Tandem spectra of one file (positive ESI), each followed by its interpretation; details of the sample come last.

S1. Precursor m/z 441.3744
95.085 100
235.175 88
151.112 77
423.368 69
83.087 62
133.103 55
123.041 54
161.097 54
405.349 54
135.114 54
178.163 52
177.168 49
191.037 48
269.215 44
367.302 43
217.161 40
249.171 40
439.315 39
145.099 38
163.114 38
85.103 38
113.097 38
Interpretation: Ion formula probably C30H49O2+. Much of the strong signal is not assigned to this ion. Retention time: 7.1 min.

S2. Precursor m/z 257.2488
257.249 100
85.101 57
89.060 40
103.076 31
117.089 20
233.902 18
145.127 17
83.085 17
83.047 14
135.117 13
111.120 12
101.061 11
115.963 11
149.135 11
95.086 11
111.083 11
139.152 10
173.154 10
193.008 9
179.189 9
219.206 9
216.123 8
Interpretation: Composition C16H33O2+; not identified further. Retention time: 7.2 min.

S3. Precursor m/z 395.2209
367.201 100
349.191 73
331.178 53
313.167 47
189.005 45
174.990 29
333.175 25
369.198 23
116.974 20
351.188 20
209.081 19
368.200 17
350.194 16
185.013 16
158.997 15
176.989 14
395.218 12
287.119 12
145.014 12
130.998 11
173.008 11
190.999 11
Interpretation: Likely iron adduct ion: FeC17H38N3O2Na+. Confidence 0.70. Retention time: 7.2 min.

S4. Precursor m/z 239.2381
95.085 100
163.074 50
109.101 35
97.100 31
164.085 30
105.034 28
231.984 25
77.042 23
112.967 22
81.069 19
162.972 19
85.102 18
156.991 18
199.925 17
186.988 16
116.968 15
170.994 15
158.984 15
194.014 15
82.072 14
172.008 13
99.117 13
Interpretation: Ion formula probably C16H31O+. Much of the strong signal is not assigned to this ion. Retention time: 7.2 min.

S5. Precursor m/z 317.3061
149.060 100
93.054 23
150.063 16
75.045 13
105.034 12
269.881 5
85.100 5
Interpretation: Ion formula probably C19H41O3+. A better scan would help confirm this. Retention time: 7.1 min.

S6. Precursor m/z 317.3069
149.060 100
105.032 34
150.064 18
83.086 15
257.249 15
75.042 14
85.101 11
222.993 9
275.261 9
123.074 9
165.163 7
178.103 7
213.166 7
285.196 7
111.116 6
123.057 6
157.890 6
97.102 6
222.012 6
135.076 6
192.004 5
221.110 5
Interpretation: Composition C19H41O3+; not identified further. A better scan would help confirm this. Retention time: 7.1 min.

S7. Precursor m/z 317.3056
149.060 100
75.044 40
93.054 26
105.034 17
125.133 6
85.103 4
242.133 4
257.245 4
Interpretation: Ion formula probably C19H41O3+. A better scan would help confirm this. Retention time: 7.1 min.

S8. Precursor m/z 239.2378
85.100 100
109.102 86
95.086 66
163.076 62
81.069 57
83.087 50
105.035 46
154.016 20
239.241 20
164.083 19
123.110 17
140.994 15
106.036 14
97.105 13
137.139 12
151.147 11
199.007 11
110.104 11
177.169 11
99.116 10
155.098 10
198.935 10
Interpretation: Composition C16H31O+; not identified further. A better scan would help confirm this. Retention time: 7.2 min.

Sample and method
Organism: Homo sapiens
Acquired on: maXis
Preparation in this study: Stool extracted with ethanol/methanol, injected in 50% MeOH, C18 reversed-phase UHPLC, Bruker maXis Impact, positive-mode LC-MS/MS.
Sample metadata: clinical group: rotavirus vaccine non-responder; material: stool; recent antibiotic use: <6 months; extract: ethanol extraction
Study: CMI - UVA Fecal Metabolomics 10.11.2018
Tags: CMI, GNPS, Fecal, Metabolomics
